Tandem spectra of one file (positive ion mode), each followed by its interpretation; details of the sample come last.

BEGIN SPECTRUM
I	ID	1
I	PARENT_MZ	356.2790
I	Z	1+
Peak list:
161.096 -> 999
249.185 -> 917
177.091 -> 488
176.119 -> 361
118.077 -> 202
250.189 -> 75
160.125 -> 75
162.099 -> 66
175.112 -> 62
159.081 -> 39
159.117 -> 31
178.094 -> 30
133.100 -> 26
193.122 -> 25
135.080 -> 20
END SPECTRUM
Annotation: [M+NH4]+ of C20H34O4; best candidate, uncertain: 1,4-bis(2-tert-butylperoxypropan-2-yl)benzene, CC(C)(C)OOC(C)(C)c1ccc(C(C)(C)OOC(C)(C)C)cc1. Confidence 0.57. RT = 6.6 min.
Peak assignments: 161.096: C11H13O+ loss of C9H25NO3 | 175.112: C12H15O+ loss of C8H23NO3 | 177.091: C11H13O2+ loss of C9H25NO2
Candidates for C20H34O4 [M+NH4]+, with the chance of each: 57% 1,4-bis(2-tert-butylperoxypropan-2-yl)benzene, CC(C)(C)OOC(C)(C)c1ccc(C(C)(C)OOC(C)(C)C)cc1 | 43% none of these

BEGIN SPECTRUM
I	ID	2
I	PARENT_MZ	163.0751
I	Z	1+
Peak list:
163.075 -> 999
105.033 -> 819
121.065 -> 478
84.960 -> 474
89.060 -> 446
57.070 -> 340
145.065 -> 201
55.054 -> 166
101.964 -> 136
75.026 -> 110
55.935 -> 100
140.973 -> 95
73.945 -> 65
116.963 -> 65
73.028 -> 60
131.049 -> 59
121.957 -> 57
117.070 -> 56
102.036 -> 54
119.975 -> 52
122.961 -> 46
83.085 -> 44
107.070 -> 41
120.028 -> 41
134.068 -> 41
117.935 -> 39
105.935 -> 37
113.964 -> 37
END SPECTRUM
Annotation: The ion is C10H11O2+. Possibly formed in the source. RT = 6.6 min

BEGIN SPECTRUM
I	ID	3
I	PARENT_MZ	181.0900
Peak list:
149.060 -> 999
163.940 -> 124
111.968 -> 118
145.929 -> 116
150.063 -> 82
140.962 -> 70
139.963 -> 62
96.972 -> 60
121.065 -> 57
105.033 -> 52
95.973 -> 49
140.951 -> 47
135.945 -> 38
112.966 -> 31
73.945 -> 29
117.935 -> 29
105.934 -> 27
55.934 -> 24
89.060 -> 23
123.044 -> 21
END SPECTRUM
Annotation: Reads as calcium adduct ion (CaC9H17O+). Confidence 0.52. RT = 6.6 min

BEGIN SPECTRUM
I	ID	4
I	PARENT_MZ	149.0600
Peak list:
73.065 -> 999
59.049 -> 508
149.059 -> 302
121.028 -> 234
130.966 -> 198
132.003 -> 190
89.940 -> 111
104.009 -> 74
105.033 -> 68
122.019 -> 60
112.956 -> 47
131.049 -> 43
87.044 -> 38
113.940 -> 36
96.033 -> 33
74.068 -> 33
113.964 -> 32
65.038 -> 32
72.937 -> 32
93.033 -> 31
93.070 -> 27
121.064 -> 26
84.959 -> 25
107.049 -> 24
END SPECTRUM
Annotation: The ion is C9H9O2+. RT = 6.6 min

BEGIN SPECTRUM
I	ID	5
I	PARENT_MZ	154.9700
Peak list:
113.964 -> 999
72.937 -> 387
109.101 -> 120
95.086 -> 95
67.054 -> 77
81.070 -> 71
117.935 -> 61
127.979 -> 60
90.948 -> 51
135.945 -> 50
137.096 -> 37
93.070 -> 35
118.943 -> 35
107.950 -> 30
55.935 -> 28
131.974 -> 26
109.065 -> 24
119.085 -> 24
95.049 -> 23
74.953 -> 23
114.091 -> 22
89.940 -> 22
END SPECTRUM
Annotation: Reads as inorganic or metal-containing ion. Confidence 0.80. RT = 6.6 min

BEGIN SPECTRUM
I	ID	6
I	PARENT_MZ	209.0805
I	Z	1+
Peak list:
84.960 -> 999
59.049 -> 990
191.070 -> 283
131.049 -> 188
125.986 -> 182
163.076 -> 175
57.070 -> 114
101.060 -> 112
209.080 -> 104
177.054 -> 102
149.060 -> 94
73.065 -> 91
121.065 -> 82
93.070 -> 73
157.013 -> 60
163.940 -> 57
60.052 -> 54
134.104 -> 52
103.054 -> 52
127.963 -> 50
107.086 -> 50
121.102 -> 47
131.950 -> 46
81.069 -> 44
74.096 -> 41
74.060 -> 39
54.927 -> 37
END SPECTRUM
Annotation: The ion is C11H13O4+. Confidence 1.00. RT = 6.6 min.
Peak assignments: 57.070: C4H9+ loss of C7H4O4 | 59.049: C3H7O+ loss of C8H6O3 | 73.065: C4H9O+ loss of C7H4O3 | 81.069: C6H9+ loss of C5H4O4 | 93.070: C7H9+ loss of C4H4O4 | 101.060: C5H9O2+ loss of C6H4O2 | 103.054: C8H7+ loss of C3H6O4 | 107.086: C8H11+ loss of C3H2O4 | 121.065: C8H9O+ loss of C3H4O3 | 121.102: C9H13+ loss of C2O4 | 131.049: C9H7O+ loss of C2H6O3 | 149.060: C9H9O2+ loss of C2H4O2 | 163.076: C10H11O2+ loss of CH2O2 | 177.054: C10H9O3+ loss of CH4O | 191.070: C11H11O3+ loss of H2O | 209.080: C11H13O4+ (precursor)
Candidates for C11H12O4 [M+H]+, with the chance of each: 19% Sinapaldehyde, COc1cc(C=CC=O)cc(OC)c1O | 6% Methyl ferulate, COC(=O)C=Cc1ccc(O)c(OC)c1 | 75% none of these

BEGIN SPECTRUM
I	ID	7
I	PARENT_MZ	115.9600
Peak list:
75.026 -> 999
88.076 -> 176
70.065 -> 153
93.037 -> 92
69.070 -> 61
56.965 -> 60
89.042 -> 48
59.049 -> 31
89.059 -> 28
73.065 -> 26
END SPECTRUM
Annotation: No confident formula. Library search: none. RT = 6.6 min

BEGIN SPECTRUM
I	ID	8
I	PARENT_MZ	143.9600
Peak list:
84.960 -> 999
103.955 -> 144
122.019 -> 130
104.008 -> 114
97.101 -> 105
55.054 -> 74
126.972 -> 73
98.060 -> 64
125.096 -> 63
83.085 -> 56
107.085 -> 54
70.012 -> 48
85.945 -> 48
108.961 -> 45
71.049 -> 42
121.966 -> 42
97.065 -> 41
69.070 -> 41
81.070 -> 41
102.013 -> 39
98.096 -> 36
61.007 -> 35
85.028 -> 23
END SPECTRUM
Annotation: No confident formula. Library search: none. RT = 6.6 min

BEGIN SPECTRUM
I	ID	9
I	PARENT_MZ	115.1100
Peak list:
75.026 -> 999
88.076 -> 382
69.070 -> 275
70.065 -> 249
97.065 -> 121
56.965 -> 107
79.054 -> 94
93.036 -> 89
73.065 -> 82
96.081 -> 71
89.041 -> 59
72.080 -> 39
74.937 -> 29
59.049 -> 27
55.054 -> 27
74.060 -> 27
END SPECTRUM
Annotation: Small ions: 70.065 C4H8N+, 69.070 C5H9+. No confident formula. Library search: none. RT = 6.7 min

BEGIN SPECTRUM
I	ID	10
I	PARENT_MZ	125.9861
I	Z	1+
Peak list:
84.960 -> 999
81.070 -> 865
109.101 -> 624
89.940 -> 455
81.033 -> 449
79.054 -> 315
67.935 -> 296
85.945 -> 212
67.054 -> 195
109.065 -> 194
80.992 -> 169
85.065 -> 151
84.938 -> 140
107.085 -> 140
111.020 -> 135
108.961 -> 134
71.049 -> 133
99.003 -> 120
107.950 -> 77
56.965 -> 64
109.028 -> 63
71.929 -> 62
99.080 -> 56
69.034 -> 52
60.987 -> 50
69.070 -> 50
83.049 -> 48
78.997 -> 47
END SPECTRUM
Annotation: No confident formula. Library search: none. RT = 6.7 min

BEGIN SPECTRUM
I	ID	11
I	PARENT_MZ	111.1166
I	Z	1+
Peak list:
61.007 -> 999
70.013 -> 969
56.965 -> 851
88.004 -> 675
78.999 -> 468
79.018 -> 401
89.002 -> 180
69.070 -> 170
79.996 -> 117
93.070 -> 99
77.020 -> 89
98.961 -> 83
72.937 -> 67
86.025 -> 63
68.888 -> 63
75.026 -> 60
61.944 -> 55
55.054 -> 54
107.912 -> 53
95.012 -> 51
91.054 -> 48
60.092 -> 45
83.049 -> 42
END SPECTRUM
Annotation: Best ion formula, uncertain: C8H15+. The call may need more than this one scan. Some main peaks are unassigned, so the spectrum may be mixed. RT = 6.7 min

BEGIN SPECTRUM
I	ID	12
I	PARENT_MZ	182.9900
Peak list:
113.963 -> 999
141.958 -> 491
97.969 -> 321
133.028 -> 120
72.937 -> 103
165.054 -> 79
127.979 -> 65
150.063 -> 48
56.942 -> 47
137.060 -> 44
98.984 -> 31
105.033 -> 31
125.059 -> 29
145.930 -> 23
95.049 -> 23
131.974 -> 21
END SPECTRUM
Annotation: Reads as inorganic or metal-containing ion. Confidence 0.80. RT = 6.7 min

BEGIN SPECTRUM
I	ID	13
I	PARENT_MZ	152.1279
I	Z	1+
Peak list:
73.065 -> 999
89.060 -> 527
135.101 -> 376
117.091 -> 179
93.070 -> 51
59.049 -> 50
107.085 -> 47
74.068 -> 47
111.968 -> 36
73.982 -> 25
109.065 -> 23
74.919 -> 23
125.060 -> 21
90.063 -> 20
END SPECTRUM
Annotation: [M+NH4]+ of C6H14O3; best candidate, uncertain: 2-(2-Ethoxyethoxy)ethanol, CCOCCOCCO. Class: Organooxygen compounds. Confidence 0.50. RT = 6.7 min.
Peak assignments: 59.049: C3H7O+ loss of C3H11NO2 | 73.065: C4H9O+ loss of C2H9NO2 | 89.060: C4H9O2+ loss of C2H9NO | 117.091: C6H13O2+ loss of H2O + NH3 | 135.101: C6H15O3+ loss of NH3
Candidates for C6H14O3 [M+NH4]+, with the chance of each: 50% 2-(2-Ethoxyethoxy)ethanol, CCOCCOCCO | 50% none of these

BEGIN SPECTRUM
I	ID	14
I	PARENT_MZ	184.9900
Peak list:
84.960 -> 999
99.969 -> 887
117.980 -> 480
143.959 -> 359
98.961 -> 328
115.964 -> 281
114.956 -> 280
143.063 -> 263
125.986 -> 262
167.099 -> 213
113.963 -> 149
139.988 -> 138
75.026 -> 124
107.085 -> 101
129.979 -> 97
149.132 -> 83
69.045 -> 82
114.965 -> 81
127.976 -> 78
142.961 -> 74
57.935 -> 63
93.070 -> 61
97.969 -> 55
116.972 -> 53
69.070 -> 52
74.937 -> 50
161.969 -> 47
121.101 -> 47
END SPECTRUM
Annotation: Reads as inorganic or metal-containing ion. Confidence 0.80. RT = 6.7 min

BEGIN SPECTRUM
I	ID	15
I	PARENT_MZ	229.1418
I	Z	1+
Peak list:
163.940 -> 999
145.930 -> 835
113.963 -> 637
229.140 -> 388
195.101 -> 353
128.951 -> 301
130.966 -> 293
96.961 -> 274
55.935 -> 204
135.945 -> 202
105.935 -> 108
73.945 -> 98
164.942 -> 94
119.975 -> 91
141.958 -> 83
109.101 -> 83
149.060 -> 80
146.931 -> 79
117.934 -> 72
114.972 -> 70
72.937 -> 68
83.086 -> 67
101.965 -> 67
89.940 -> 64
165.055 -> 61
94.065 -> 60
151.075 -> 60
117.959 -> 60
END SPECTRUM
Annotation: Reads as inorganic or metal-containing ion. A better scan would help confirm this. Confidence 0.78. RT = 6.7 min

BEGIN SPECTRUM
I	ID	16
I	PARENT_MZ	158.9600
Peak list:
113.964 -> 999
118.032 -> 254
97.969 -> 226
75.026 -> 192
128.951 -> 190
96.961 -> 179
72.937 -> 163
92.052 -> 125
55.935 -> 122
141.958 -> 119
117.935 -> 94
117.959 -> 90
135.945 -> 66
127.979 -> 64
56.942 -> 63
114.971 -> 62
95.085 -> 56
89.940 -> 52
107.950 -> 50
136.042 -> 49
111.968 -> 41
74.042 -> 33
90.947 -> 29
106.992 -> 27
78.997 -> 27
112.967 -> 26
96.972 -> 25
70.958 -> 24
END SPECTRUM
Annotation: Reads as inorganic or metal-containing ion. Confidence 0.80. RT = 6.7 min

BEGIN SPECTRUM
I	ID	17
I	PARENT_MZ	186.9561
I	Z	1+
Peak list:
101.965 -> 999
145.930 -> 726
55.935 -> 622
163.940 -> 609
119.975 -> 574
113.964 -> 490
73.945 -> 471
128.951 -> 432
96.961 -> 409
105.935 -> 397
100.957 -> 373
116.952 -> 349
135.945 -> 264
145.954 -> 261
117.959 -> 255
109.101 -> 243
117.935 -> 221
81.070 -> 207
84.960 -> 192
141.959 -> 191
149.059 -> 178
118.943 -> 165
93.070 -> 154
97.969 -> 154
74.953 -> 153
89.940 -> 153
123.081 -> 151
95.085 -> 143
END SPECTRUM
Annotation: Reads as inorganic or metal-containing ion. Confidence 0.80. RT = 6.7 min

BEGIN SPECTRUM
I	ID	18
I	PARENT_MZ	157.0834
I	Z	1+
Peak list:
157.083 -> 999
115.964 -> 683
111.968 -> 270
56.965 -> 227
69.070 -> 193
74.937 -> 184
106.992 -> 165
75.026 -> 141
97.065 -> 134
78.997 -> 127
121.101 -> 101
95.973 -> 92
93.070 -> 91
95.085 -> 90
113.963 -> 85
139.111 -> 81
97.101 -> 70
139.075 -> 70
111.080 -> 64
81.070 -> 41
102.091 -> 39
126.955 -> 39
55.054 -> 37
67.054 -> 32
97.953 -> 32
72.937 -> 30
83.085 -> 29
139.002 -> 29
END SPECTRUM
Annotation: Best ion formula, uncertain: C6H14NaO3+. A better scan would help confirm this. Some main peaks are unassigned, so the spectrum may be mixed. RT = 6.7 min

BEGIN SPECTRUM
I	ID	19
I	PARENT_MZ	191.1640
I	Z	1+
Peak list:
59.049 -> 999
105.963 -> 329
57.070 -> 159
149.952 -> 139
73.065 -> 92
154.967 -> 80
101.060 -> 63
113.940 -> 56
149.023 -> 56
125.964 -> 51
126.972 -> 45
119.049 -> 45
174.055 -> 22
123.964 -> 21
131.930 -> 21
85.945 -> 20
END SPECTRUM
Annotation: Likely formula C10H22O3 ([M+H]+, ion C10H23O3+). Class: Organooxygen compounds. Confidence 0.82. RT = 6.7 min.
Peak assignments: 57.070: C4H9+ loss of C6H14O3 | 59.049: C3H7O+ loss of C7H16O2 | 73.065: C4H9O+ loss of C6H14O2 | 101.060: C5H9O2+ loss of C5H14O
Candidates for C10H22O3 [M+H]+, with the chance of each: 18% 1-(1-butoxypropan-2-yloxy)propan-2-ol, CCCCOCC(C)OCC(C)O | 5% 2-(2-butoxypropoxy)propan-1-ol, CCCCOC(C)COC(C)CO | 77% none of these

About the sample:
The study covers: Bacteria, Fungi
MS platform: Q Exactive Plus
Sample metadata: extract: 50% methanol soak; method: reverse phase LC-MS/MS, Q Exactive Plus; material: wood shavings extract
Dataset: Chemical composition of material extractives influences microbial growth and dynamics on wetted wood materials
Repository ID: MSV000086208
